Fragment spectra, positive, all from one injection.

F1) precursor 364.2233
70.0655 13 C4H8N+
72.0811 49 C4H10N+
74.0604 6 C3H8NO+
84.0810 9 C5H10N+
86.0966 20 C5H12N+
116.0709 24 C5H10NO2+
120.0811 100 C8H10N+
121.0844 7
136.0763 4 C8H10NO+
176.1073 10 C11H14NO+
219.1494 42 C13H19N2O+
220.1532 7
221.1288 24 C12H17N2O2+
247.1443 16 C14H19N2O2+
249.1230 9 C13H17N2O3+
265.1551 14 C14H21N2O3+ loss of C5H9NO
309.1811 4
364.2220 6 C19H30N3O4+ precursor
Result: [M+H]+ of C19H29N3O4; a weak lead is Val-Phe-Val, CC(C)C(N)C(=O)NC(Cc1ccccc1)C(=O)NC(C(=O)O)C(C)C or something close to it. Retention time: 152 s.
Chance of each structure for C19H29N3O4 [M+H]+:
  Phe-Val-Val, CC(C)C(NC(=O)C(NC(=O)C(N)Cc1ccccc1)C(C)C)C(=O)O, p=0.30
  Val-Phe-Val, CC(C)C(N)C(=O)NC(Cc1ccccc1)C(=O)NC(C(=O)O)C(C)C, p=0.05
  other, p=0.65

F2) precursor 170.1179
72.0447 9 C3H6NO+ loss of C6H10O
72.0811 14 C4H10N+ loss of C5H6O2
83.0857 8 C6H11+ loss of C3H5NO2
86.0966 37 C5H12N+ loss of C4H4O2
89.0711 14
93.0700 9 C7H9+ loss of C2H7NO2
100.1122 100 C6H14N+ loss of C3H2O2
111.0443 9 C6H7O2+ loss of C3H9N
111.0807 10 C7H11O+ loss of C2H5NO
113.1076 15
124.1125 8 C8H14N+ loss of CH2O2
125.1077 10
130.9669 9
138.0920 9 C8H12NO+ loss of CH4O
142.1469 60
143.1184 12
148.9773 16
170.1181 10 C9H16NO2+ precursor
Result: Ion C9H16NO2+, likely [M+H]+ of C9H15NO2; structure open. Retention time: 152 s.

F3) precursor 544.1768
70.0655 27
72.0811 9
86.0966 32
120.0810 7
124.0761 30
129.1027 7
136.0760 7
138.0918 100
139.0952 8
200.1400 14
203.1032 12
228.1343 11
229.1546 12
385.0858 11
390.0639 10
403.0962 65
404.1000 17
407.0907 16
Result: Small ions: 138.0918 C8H12NO+, 136.0760 C8H10NO+, 129.1027 C6H13N2O+, 124.0761 C7H10NO+, 120.0810 C8H10N+, 86.0966 C5H12N+, 72.0811 C4H10N+, 70.0655 C4H8N+. Possible markers: 86.0966 (leucine or isoleucine immonium), 70.0655 (proline immonium). Retention time: 152 s.

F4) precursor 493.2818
70.0655 69 C4H8N+
72.0812 37 C4H10N+
84.0810 40 C5H10N+
86.0966 41 C5H12N+
98.0966 38 C6H12N+
100.0758 33 C5H10NO+
112.1123 27 C7H14N+
119.0495 26 C8H7O+
120.0573 21 C8H8O+•
120.0812 26 C8H10N+
129.1027 15 C6H13N2O+
129.1390 18 C7H17N2+
155.1181 73 C8H15N2O+
229.1548 16 C11H21N2O3+
229.2025 24 C11H25N4O+
251.0704 40 C16H11O3+
265.0861 89 C17H13O3+
493.2811 100 C28H37N4O4+ precursor
Result: Ion formula probably C28H37N4O4+. Retention time: 153 s.
Chance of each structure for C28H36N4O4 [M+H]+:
  O=C1C2c3cc(ccc3OC2c2ccc(O)cc2)C2CC(O)=NCCCN1CCCCNCCCN2, p=0.21
  other, p=0.79

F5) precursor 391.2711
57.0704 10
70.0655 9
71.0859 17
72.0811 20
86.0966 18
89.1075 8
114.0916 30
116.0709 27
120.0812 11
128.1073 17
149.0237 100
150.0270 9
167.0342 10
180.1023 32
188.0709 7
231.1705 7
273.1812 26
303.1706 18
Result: Small ions: 128.1073 C7H14NO+, 120.0812 C8H10N+, 116.0709 C5H10NO2+, 114.0916 C6H12NO+, 89.1075 C4H13N2+, 86.0966 C5H12N+, 72.0811 C4H10N+, 71.0859 C5H11+, 70.0655 C4H8N+, 57.0704 C4H9+. Possible markers: 86.0966 (leucine or isoleucine immonium). Formula candidates: C21H35N4O3+ (86% of fragment height). Retention time: 153 s.

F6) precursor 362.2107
56.0501 14 C3H6N+
70.0655 44 C4H8N+
72.0811 54 C4H10N+
86.0966 100 C5H12N+
104.0530 42 C4H10NS+
116.0709 32 C5H10NO2+
120.0811 52 C8H10N+
155.1182 14 C8H15N2O+
157.1338 28 C8H17N2O+
172.1158 39 C9H18NS+
185.1291 19 C9H17N2O2+
203.1219 14 C9H19N2OS+
215.1392 15 C10H19N2O3+
217.1372 98 C10H21N2OS+
219.1494 27 C13H19N2O+
231.1706 14 C11H23N2O3+
245.1321 29 C11H21N2O2S+
309.1812 47
Result: Ion C16H32N3O4S+, likely [M+H]+ of C16H31N3O4S; structure open. Retention time: 153 s.
Chance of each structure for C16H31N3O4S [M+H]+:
  Met-Ile-Val, CCC(C)C(NC(=O)C(N)CCSC)C(=O)NC(C(=O)O)C(C)C, p=0.11
  Met-Leu-Val, CSCCC(N)C(=O)NC(CC(C)C)C(=O)NC(C(=O)O)C(C)C, p=0.09
  other, p=0.80

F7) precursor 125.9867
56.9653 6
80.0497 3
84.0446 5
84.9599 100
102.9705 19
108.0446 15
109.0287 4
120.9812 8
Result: Probably not a sample metabolite as such: calcium adduct ion, CaC3H4NO2+. Retention time: 154 s.

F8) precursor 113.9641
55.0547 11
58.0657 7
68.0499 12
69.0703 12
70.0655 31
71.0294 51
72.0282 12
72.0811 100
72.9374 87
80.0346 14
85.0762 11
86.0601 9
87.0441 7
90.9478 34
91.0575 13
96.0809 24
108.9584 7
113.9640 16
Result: Unknown. Retention time: 154 s.

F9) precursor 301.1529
69.0702 4
70.0655 8 C4H8N+
72.0810 3
75.0555 4
84.0809 5 C5H10N+
86.0966 100 C5H12N+
107.0493 7 C7H7O+
116.0709 6 C5H10NO2+
124.0760 12 C7H10NO+
129.1027 5 C6H13N2O+
130.0868 5 C6H12NO2+
132.1022 20 C6H14NO2+
143.1183 69 C7H15N2O+
171.1130 19 C8H15N2O2+
180.1023 52 C10H14NO2+
188.0687 16 C9H11NNaO2+
189.1239 10 C8H17N2O3+
301.1522 31 C15H22N2NaO3+ precursor
Result: Ion C15H22N2NaO3+, likely [M+Na]+ of C15H22N2O3; structure open. This scan alone may not settle the call. Retention time: 154 s.

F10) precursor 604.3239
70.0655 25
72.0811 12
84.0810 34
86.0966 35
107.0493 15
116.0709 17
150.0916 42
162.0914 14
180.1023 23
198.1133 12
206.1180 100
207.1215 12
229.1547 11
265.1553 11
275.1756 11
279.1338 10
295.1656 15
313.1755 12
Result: Small ions: 150.0916 C9H12NO+, 116.0709 C5H10NO2+, 107.0493 C7H7O+, 86.0966 C5H12N+, 84.0810 C5H10N+, 72.0811 C4H10N+, 70.0655 C4H8N+. Possible markers: 86.0966 (leucine or isoleucine immonium), 84.0810 (lysine or pipecolate immonium), 70.0655 (proline immonium). Formula candidates: C31H46N3O9+ (100% of fragment height). Retention time: 154 s.

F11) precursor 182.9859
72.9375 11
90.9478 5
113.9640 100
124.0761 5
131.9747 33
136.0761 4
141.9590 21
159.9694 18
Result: Likely inorganic or metal-containing ion. Retention time: 155 s.

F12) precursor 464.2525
70.0655 5 C4H8N+
72.0811 4 C4H10N+
84.0810 2 C5H10N+
86.0966 13 C5H12N+
102.0552 1 C4H8NO2+
116.0708 2 C5H10NO2+
120.0811 6 C8H10N+
129.1026 2 C6H13N2O+
130.0866 1 C6H12NO2+
136.0762 3 C8H10NO+
166.0866 1 C9H12NO2+
171.1132 1 C8H15N2O2+
201.1239 1 C9H17N2O3+
229.1186 1 C10H17N2O4+
235.1079 1 C12H15N2O3+
237.1237 2 C12H17N2O3+
316.2001 2 C16H27N3NaO2+
464.2524 100 C25H35N3NaO4+ precursor
Result: Ion C25H35N3NaO4+, likely [M+Na]+ of C25H35N3O4; structure open. Another ion of the same compound would help confirm this. Retention time: 155 s.

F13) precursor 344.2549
70.0655 3
72.0811 26 C4H10N+
74.0603 3
86.0966 100 C5H12N+
87.0999 5
132.1023 4 C6H14NO2+
142.1230 4 C8H16NO+
185.1653 51 C10H21N2O+
186.1687 5
187.1446 12 C9H19N2O2+
199.1811 12 C11H23N2O+
213.1601 19 C11H21N2O2+
215.1393 10 C10H19N2O3+
227.1755 5 C12H23N2O2+
231.1705 3
233.1498 6 C10H21N2O4+
245.1861 4 C12H25N2O3+ loss of C5H9NO
Result: [M+H]+ of C17H33N3O4; a weak lead is Val-Leu-Ile, CCC(C)C(NC(=O)C(CC(C)C)NC(=O)C(N)C(C)C)C(=O)O or something close to it. Retention time: 156 s.
Chance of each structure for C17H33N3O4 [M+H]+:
  Val-Ile-Ile, CCC(C)C(NC(=O)C(NC(=O)C(N)C(C)C)C(C)CC)C(=O)O, p=0.06
  Val-Ile-Leu, CCC(C)C(NC(=O)C(N)C(C)C)C(=O)NC(CC(C)C)C(=O)O, p=0.04
  Val-Leu-Ile, CCC(C)C(NC(=O)C(CC(C)C)NC(=O)C(N)C(C)C)C(=O)O, p=0.03
  other, p=0.87

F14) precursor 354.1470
70.0655 22 C4H8N+
72.0811 12 C4H10N+
84.0809 23 C5H10N+
86.0966 36 C5H12N+
113.0712 100 C5H9N2O+
116.0709 13 C5H10NO2+
120.0811 48 C8H10N+
124.0761 17 C7H10NO+
129.1026 13 C6H13N2O+
130.0656 12 C9H8N+
150.0552 20 C8H8NO2+
152.0709 16 C8H10NO2+
161.0744 22 C6H13N2OS+
166.0866 35 C9H12NO2+
265.0861 10
281.1287 12
283.0972 12
309.0764 12
Result: Ion formula probably C16H24N3O4S+. This scan alone may not settle the call. Retention time: 157 s.
Chance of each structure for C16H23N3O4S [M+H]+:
  Gly-Met-Phe, CSCCC(NC(=O)CN)C(=O)NC(Cc1ccccc1)C(=O)O, p=0.25
  Met-Gly-Phe, CSCCC(N)C(=O)NCC(=O)NC(Cc1ccccc1)C(=O)O, p=0.14
  other, p=0.61

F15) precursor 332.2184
60.0448 6 C2H6NO+
70.0655 5 C4H8N+
72.0812 4
86.0966 44 C5H12N+
87.0554 8 C3H7N2O+
120.0814 3
128.1075 4
129.1028 3
132.1022 6 C6H14NO2+
173.1288 100 C8H17N2O2+
174.1321 10
201.1239 25 C9H17N2O3+
Result: [M+H]+ of C15H29N3O5; a weak lead is Ser-Ile-Leu, CCC(C)C(NC(=O)C(N)CO)C(=O)NC(CC(C)C)C(=O)O or something close to it. Likely class: Carboxylic acids and derivatives. Retention time: 157 s.
Chance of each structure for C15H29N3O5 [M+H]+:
  Ser-Ile-Ile, CCC(C)C(NC(=O)C(NC(=O)C(N)CO)C(C)CC)C(=O)O, p=0.16
  Ser-Ile-Leu, CCC(C)C(NC(=O)C(N)CO)C(=O)NC(CC(C)C)C(=O)O, p=0.10
  Ser-Leu-Leu, CC(C)CC(NC(=O)C(CC(C)C)NC(=O)C(N)CO)C(=O)O, p=0.04
  Ser-Leu-Ile, CCC(C)C(NC(=O)C(CC(C)C)NC(=O)C(N)CO)C(=O)O, p=0.04
  other, p=0.66

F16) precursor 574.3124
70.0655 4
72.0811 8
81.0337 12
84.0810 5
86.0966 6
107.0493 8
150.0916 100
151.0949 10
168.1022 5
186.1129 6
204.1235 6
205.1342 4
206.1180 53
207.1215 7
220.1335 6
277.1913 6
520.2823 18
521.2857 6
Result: Mass differences fit 3 H2O to 520.2823. Small ions: 150.0916 C9H12NO+, 107.0493 C7H7O+, 86.0966 C5H12N+, 81.0337 C5H5O+, 72.0811 C4H10N+. Formula candidates: C30H44N3O8+ (100% of fragment height). Retention time: 157 s.

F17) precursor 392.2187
70.0655 9 C4H8N+
72.0811 17 C4H10N+
86.0966 33 C5H12N+
88.0758 36 C4H10NO+
89.1074 13 C4H13N2+
98.0966 40 C6H12N+
120.0811 25 C8H10N+
136.0761 10 C8H10NO+
149.0236 65 C8H5O3+
150.0270 9
155.1182 7 C8H15N2O+
166.0864 8 C9H12NO2+
171.1495 13 C9H19N2O+
180.1023 41 C10H14NO2+
199.1447 100 C10H19N2O2+
200.1483 11
227.1392 18 C11H19N2O3+
234.1238 12 C12H16N3O2+
Result: Ion formula probably C20H30N3O5+. Retention time: 158 s.

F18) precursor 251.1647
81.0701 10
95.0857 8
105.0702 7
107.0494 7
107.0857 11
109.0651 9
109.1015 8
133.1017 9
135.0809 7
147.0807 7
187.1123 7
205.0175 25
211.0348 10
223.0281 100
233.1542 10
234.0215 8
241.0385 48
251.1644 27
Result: Ion formula C15H23O3+; adduct and structure open. Much of the strong signal is not assigned to this ion. Retention time: 159 s.

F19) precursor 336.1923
70.0655 10 C4H8N+
84.0809 10 C5H10N+
86.0966 87 C5H12N+
87.0999 4
120.0811 96 C8H10N+
121.0844 8
124.0760 7 C7H10NO+
132.1024 16 C6H14NO2+
143.1183 4
144.1385 4 C8H18NO+
162.0550 5 C9H8NO2+
166.0865 19 C9H12NO2+
171.1129 8 C8H15N2O2+
177.1026 100 C10H13N2O+
178.1059 12
180.1026 4 C10H14NO2+
205.0976 14 C11H13N2O2+
223.1081 10 C11H15N2O3+
Result: [M+H]+ of C17H25N3O4; a weak lead is Leu-Gly-Phe, CC(C)CC(N)C(=O)NCC(=O)NC(Cc1ccccc1)C(=O)O or something close to it. Retention time: 159 s.
Chance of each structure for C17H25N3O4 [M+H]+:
  Leu-Gly-Phe, CC(C)CC(N)C(=O)NCC(=O)NC(Cc1ccccc1)C(=O)O, p=0.14
  Ile-Gly-Phe, CCC(C)C(N)C(=O)NCC(=O)NC(Cc1ccccc1)C(=O)O, p=0.06
  Gly-Leu-Phe, CC(C)CC(NC(=O)CN)C(=O)NC(Cc1ccccc1)C(=O)O, p=0.05
  other, p=0.75

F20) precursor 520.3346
70.0655 23
72.0811 19
84.0810 11
86.0966 33
87.0442 8 C4H7O2+
89.0598 100 C4H9O2+
99.0918 6
116.0708 5
120.0811 9
129.1026 11
133.0863 64 C6H13O3+
136.0762 10
159.0920 5
177.1125 12 C8H17O4+
187.1082 7
201.1239 7
206.1177 8 C12H16NO2+
442.2712 7
Result: Ion formula probably C22H50NO12+. Retention time: 160 s.

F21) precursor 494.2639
70.0655 38 C4H8N+
72.0811 29 C4H10N+
84.0809 27 C5H10N+
86.0966 100 C5H12N+
100.0760 12 C5H10NO+
110.0717 10 C5H8N3+
112.1123 9 C7H14N+
116.0709 11 C5H10NO2+
120.0811 35 C8H10N+
129.1026 11 C6H13N2O+
136.0762 25 C8H10NO+
155.1183 8 C8H15N2O+
169.1339 8 C9H17N2O+
173.1285 23 C8H17N2O2+
182.0817 8 C9H12NO3+
201.1242 14 C9H17N2O3+
215.1392 10 C10H19N2O3+
494.2629 33 C26H37N3NaO5+ precursor
Result: Ion formula probably C26H37N3NaO5+. Another ion of the same compound would help confirm this. Retention time: 160 s.

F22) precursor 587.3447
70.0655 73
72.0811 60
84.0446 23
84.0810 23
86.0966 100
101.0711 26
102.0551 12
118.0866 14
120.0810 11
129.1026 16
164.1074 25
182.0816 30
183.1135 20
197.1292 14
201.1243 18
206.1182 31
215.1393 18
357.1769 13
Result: Small ions: 164.1074 C10H14NO+, 129.1026 C6H13N2O+, 120.0810 C8H10N+, 118.0866 C5H12NO2+, 102.0551 C4H8NO2+, 101.0711 C4H9N2O+, 86.0966 C5H12N+, 84.0810 C5H10N+, 84.0446 C4H6NO+, 72.0811 C4H10N+, 70.0655 C4H8N+. Possible markers: 86.0966 (leucine or isoleucine immonium), 84.0810 (lysine or pipecolate immonium), 84.0446 (glutamate or glutamine fragment). Formula candidates: C31H47N4O7+ (100% of fragment height). Retention time: 161 s.

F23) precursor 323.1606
124.0760 23 C7H10NO+
136.0761 8 C8H10NO+
164.0707 100 C9H10NO2+
165.0741 10
182.0816 87 C9H12NO3+
183.0850 9
Result: Ion formula probably C16H23N2O5+. Retention time: 161 s.

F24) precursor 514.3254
70.0655 48 C4H8N+
72.0812 5 C4H10N+
84.0809 5 C5H10N+
86.0966 50 C5H12N+
98.0966 21 C6H12N+
107.0492 5 C7H7O+
120.0811 4 C8H10N+
144.1023 34 C7H14NO2+
187.1082 100 C8H15N2O3+
188.1117 9
197.1291 12 C10H17N2O2+
205.1339 7 C12H17N2O+
206.1181 30 C12H16NO2+
215.1394 5 C10H19N2O3+
229.1552 5 C11H21N2O3+
277.1912 5 C16H25N2O2+
300.1920 8 C14H26N3O4+
310.2133 6 C16H28N3O3+
Result: Ion formula probably C24H44N5O7+. Retention time: 162 s.

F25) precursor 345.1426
72.0811 26 C4H10N+
86.0966 63 C5H12N+
87.0999 5
132.1022 2
173.1288 6 C8H17N2O2+
181.0498 3 C9H9O4+
185.1653 39
186.1689 5
187.1446 3 C9H19N2O2+
199.1811 10
204.0636 33 C9H11NNaO3+
205.0674 3
206.0428 2
207.0509 5
213.1602 15
227.1757 4
245.1861 3
345.1424 100 C16H22N2NaO5+ precursor
Result: Ion formula probably C16H22N2NaO5+. Another ion of the same compound would help confirm this. Retention time: 162 s.

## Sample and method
Organism: Homo sapiens
MS platform: Q Exactive
Study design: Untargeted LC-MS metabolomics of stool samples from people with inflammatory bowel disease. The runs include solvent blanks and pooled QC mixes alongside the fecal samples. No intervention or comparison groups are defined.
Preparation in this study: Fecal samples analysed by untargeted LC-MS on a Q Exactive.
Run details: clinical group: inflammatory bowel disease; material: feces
Dataset: IBD Stool Samples Metabolomics
Tags: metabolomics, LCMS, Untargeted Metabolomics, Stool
